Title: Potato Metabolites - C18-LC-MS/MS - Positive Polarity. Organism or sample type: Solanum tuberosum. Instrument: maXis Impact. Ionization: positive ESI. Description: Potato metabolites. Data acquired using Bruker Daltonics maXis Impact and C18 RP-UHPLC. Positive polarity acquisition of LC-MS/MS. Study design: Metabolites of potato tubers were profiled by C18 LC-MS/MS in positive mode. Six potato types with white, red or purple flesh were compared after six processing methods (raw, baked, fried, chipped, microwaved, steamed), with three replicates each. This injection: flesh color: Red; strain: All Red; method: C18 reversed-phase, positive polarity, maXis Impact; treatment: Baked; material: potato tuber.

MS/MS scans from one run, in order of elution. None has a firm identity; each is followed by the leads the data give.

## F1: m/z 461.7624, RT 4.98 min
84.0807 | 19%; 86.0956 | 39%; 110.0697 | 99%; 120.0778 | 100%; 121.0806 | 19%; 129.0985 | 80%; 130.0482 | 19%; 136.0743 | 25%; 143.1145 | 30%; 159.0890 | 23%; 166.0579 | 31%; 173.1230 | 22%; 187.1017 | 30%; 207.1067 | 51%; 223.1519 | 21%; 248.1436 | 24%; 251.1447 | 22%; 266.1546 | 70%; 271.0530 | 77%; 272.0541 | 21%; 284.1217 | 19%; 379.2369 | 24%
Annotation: By mass alone: 86.0956 C5H12N+, 84.0807 C5H10N+. Often a marker: 86.0956 (leucine or isoleucine immonium), 84.0807 (lysine or pipecolate immonium); isomers are possible. Formula: undetermined. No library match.

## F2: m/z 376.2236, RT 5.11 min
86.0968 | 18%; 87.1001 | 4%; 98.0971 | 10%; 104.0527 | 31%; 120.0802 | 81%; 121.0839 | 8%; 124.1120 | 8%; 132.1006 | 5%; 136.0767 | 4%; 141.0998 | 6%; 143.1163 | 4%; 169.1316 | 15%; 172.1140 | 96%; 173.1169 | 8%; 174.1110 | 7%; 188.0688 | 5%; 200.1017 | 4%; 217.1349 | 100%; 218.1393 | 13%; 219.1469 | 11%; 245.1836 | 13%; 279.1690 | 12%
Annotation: By mass alone: 124.1120 C8H14N+, 98.0971 C6H12N+, 86.0968 C5H12N+. Often a marker: 86.0968 (leucine or isoleucine immonium); isomers are possible. Formula: undetermined. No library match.

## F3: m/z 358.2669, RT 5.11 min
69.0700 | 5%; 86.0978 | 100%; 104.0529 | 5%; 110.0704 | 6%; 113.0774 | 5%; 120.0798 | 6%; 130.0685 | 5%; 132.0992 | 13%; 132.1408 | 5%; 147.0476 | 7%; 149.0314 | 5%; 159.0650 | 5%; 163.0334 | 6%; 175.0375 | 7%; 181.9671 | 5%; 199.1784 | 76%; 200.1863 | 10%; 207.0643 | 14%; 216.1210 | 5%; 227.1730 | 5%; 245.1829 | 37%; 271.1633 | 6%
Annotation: By mass alone: 110.0704 C5H8N3+, 69.0700 C5H9+. Formula: undetermined. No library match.

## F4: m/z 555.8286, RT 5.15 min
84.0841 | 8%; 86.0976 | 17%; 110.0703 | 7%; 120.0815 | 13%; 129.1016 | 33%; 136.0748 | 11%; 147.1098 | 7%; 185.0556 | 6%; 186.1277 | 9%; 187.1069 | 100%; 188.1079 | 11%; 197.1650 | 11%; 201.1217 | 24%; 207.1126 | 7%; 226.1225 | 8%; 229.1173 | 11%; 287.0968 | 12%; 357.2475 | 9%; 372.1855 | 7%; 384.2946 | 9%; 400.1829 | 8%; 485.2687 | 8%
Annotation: Formula: undetermined. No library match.

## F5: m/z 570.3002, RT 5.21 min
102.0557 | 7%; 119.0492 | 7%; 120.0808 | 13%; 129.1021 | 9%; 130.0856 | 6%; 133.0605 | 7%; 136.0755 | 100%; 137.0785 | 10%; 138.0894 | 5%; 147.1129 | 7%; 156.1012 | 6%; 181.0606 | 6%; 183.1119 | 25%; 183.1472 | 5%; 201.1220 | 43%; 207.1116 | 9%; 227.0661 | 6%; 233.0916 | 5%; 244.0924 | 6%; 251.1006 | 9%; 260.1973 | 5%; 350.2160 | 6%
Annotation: By mass alone: 147.1129 C6H15N2O2+, 102.0557 C4H8NO2+. Formula: undetermined. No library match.

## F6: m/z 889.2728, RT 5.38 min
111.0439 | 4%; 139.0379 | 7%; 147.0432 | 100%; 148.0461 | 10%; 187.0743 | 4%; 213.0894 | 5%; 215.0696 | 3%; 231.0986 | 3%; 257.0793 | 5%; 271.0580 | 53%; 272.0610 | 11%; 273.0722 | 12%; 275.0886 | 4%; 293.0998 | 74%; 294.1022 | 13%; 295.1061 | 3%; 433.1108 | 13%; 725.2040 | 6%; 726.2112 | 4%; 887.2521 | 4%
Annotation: Ion formula probably C42H49O21+. Another ion of the same compound would help confirm this.

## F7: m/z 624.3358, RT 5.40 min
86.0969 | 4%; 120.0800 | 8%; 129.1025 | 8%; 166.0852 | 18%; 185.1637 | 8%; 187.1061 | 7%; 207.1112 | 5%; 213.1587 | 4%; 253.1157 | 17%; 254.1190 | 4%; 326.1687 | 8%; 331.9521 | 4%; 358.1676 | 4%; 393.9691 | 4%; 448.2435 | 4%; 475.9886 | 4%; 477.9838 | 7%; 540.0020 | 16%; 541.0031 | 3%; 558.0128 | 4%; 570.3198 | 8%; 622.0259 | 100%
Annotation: Formula: undetermined. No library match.

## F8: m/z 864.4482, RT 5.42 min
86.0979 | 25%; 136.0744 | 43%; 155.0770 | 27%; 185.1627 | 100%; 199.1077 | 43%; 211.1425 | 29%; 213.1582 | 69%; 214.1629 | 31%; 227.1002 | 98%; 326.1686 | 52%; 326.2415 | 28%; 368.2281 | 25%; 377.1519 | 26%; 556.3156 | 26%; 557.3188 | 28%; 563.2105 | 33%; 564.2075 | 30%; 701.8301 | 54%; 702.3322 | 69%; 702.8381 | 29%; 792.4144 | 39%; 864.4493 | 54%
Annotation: Formula: undetermined. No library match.

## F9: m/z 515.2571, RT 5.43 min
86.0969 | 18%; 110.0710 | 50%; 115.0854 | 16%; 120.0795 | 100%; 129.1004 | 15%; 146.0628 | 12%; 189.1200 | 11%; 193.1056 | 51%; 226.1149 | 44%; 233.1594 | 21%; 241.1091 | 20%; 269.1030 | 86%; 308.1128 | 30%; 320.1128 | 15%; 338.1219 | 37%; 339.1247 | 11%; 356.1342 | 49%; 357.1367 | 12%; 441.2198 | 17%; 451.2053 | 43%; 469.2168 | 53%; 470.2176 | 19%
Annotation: Neutral losses: C2H6O to 469.2168. By mass alone: 110.0710 C5H8N3+, 86.0969 C5H12N+. Often a marker: 110.0710 (histidine immonium), 86.0969 (leucine or isoleucine immonium); isomers are possible. Formula: undetermined. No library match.

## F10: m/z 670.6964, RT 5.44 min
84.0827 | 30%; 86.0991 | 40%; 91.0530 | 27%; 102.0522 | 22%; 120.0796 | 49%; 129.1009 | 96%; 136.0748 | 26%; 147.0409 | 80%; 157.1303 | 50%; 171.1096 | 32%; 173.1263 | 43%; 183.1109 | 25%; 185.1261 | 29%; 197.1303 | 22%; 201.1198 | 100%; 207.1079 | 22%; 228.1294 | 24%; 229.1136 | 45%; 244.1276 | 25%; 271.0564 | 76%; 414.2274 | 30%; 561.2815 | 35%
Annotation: Formula: undetermined. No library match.

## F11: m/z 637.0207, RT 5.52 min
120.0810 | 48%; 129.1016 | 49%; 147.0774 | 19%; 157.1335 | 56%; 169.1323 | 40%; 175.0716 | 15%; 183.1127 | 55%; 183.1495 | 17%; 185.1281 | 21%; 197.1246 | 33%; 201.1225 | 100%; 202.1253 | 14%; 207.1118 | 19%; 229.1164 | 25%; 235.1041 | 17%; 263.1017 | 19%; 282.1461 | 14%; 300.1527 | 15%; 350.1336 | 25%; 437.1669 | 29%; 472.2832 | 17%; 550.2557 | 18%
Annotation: By mass alone: 157.1335 C8H17N2O+. Formula: undetermined. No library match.

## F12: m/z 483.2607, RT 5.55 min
86.0968 | 36% [C5H12N+]; 120.0810 | 100%; 129.1007 | 23%; 130.0896 | 20%; 132.0794 | 23%; 146.0599 | 20% [C9H8NO+]; 157.1303 | 19%; 159.0925 | 28% [C10H11N2+]; 175.1196 | 22% [C6H15N4O2+]; 185.1257 | 20%; 191.1185 | 45% [C11H15N2O+]; 192.1165 | 19%; 193.1064 | 23% [C8H17O5+]; 199.1824 | 18%; 219.1109 | 57%; 229.1216 | 23% [C15H17O2+]; 259.1183 | 19% [C13H15N4O2+]; 265.1581 | 21% [C19H21O+]; 269.0961 | 24%; 271.1772 | 20% [C12H23N4O3+]; 308.1168 | 18% [C18H16N2O3+•]; 458.3022 | 19%
Annotation: C26H35N4O5+; most likely C26H34N4O5 as [M+H]+. No structure assigned. A better scan would help confirm this.
Structure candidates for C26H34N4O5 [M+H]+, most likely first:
- CC(N)C(=O)NC(Cc1ccccc1)C(=O)NC(C(=O)NC(Cc1ccccc1)C(=O)O)C(C)C (in silico) (0.10)
- CC(NC(=O)C(N)Cc1ccccc1)C(=O)NC(C(=O)NC(Cc1ccccc1)C(=O)O)C(C)C (in silico) (0.05)
- not listed (0.85)

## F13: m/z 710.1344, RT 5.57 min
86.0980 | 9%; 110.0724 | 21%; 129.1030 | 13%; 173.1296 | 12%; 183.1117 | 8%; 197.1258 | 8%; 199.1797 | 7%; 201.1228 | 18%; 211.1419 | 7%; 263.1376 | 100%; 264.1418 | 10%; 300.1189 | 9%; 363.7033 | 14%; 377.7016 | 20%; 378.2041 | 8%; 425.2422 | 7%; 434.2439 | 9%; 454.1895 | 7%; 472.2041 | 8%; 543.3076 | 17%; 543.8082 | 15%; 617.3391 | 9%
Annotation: Formula: undetermined. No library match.

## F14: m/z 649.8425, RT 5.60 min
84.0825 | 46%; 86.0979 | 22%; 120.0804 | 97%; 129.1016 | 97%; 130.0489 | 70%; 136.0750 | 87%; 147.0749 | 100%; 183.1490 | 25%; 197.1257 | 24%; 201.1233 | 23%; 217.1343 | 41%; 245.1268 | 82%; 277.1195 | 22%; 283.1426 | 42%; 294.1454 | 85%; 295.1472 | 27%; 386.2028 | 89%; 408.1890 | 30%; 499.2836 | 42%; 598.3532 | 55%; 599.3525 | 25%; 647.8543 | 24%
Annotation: Formula: undetermined. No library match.

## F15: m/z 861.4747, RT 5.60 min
84.0822 | 40%; 104.0545 | 30%; 120.0826 | 45%; 129.1021 | 100%; 136.0743 | 30% [C6H8N4+•]; 147.0448 | 35%; 173.1323 | 34% [C13H17+]; 186.0840 | 36%; 197.0499 | 30% [C7H9N4OS+]; 213.1644 | 31% [C16H21+]; 226.1526 | 41% [C9H18N6O+•]; 227.1055 | 33%; 290.1298 | 39%; 300.1556 | 54%; 318.1148 | 72%; 431.1938 | 74%; 530.2623 | 41%; 603.3165 | 35%; 613.3044 | 71%; 631.3159 | 32%; 712.3640 | 32%; 861.4777 | 67% [C38H69N8O12S+ (precursor)]
Annotation: C38H69N8O12S+; most likely C38H68N8O12S as [M+H]+. No structure assigned. A better scan would help confirm this.

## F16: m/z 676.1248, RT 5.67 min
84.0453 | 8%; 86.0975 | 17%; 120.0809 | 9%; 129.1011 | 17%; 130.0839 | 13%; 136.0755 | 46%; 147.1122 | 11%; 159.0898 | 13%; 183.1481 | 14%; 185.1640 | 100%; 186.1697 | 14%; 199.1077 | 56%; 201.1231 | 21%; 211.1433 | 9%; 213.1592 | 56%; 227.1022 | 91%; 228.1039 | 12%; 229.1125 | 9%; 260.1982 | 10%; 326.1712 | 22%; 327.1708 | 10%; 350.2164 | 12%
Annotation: By mass alone: 147.1122 C6H15N2O2+. Formula: undetermined. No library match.

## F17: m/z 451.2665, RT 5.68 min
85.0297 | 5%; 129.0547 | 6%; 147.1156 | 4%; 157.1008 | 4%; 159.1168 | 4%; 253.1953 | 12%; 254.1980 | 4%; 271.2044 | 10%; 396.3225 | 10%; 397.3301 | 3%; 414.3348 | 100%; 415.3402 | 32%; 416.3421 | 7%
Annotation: Neutral losses: C6H12O6 to 271.2044. By mass alone: 129.0547 C6H9O3+. Formula: undetermined. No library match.

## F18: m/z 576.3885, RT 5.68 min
109.0995 | 4%; 114.0890 | 4%; 120.0799 | 5%; 123.1166 | 2% [C9H15+]; 129.1021 | 6%; 133.1004 | 3% [C10H13+]; 136.0762 | 4% [C8H10NO+]; 147.1161 | 3% [C11H15+]; 157.1007 | 3% [C12H13+]; 173.1284 | 3%; 188.0702 | 3% [C11H10NO2+]; 197.1303 | 3%; 213.1620 | 2%; 217.1294 | 3%; 249.1252 | 3%; 253.1948 | 16% [C19H25+]; 254.2017 | 2% [C19H26+•]; 271.2039 | 5%; 282.1805 | 2%; 558.3788 | 14% [C33H52NO6+ (loss of H2O)]; 559.3788 | 4%; 576.3879 | 100% [C33H54NO7+ (precursor)]
Annotation: C33H54NO7+; most likely C33H53NO7 as [M+H]+. No structure assigned. Likely class: Steroids and steroid derivatives.
Structure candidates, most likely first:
- 3beta-{O-glucopyranosyloxy}-22alphaN-spirosol-5-ene, CC1CCC2(NC1)OC1CC3C4CC=C5CC(OC6OC(CO)C(O)C(O)C6O)CCC5(C)C4CCC3(C)C1C2C as [M+H]+ (0.30)
- CC1CCC2(OC1)OC1CC3C4CC=C5CC(OC6OC7COC(C7O)C6O)CCC5(C)C4CCC3(C)C1C2C as [M+NH4]+ (0.08)
- not listed (0.62)

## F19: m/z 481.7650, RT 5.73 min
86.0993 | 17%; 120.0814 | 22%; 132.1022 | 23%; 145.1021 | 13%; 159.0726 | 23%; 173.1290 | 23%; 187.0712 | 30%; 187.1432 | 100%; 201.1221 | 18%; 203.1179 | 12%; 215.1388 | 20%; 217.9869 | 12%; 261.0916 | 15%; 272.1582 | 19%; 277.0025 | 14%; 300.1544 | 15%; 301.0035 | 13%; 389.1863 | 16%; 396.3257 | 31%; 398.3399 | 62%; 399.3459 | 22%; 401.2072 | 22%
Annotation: By mass alone: 132.1022 C6H14NO2+. Formula: undetermined. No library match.

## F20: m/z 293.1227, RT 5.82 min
83.0516 | 54%; 85.0300 | 88%; 86.0357 | 13%; 95.0493 | 19% [C6H7O+]; 97.0316 | 19%; 97.0661 | 15%; 99.0431 | 18% [C5H7O2+]; 101.0586 | 15%; 109.0292 | 22% [C6H5O2+]; 111.0442 | 100% [C6H7O2+]; 117.0536 | 15% [C5H9O3+]; 125.0594 | 22% [C7H9O2+]; 127.0393 | 15% [C6H7O3+]; 129.0537 | 45% [C6H9O3+]; 130.0599 | 23%; 135.0423 | 14%; 139.0382 | 15% [C7H7O3+]; 147.0656 | 17% [C6H11O4+]; 153.0534 | 70%; 155.0717 | 15%; 171.0647 | 36% [C8H11O4+]; 183.0665 | 19%
Annotation: Ion formula probably C12H21O8+. A better scan would help confirm this.

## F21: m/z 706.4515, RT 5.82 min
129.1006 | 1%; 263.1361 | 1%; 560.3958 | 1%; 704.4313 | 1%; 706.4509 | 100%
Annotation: Ion formula probably C39H64NO10+. A better scan would help confirm this.

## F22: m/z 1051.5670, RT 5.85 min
129.0548 | 39% [C6H9O3+]; 145.0502 | 14% [C6H9O4+]; 147.0647 | 60% [C6H11O4+]; 163.0593 | 16% [C6H11O5+]; 239.0904 | 20% [C12H15O5+]; 253.1935 | 59%; 254.1971 | 18%; 255.2092 | 35% [C19H27+]; 271.2048 | 63% [C19H27O+]; 272.2074 | 15%; 273.0954 | 14% [C12H17O7+]; 273.2175 | 14%; 275.1094 | 19%; 283.2397 | 18%; 293.1210 | 30%; 309.1170 | 18% [C12H21O9+]; 381.3136 | 100% [C27H41O+]; 382.3160 | 22%; 399.3242 | 93% [C27H43O2+]; 400.3284 | 28%; 415.3193 | 24% [C27H43O3+]; 417.3357 | 38% [C27H45O3+]
Annotation: C51H87O22+; most likely C51H86O22 as [M+H]+. No structure assigned. Likely class: Steroids and steroid derivatives.
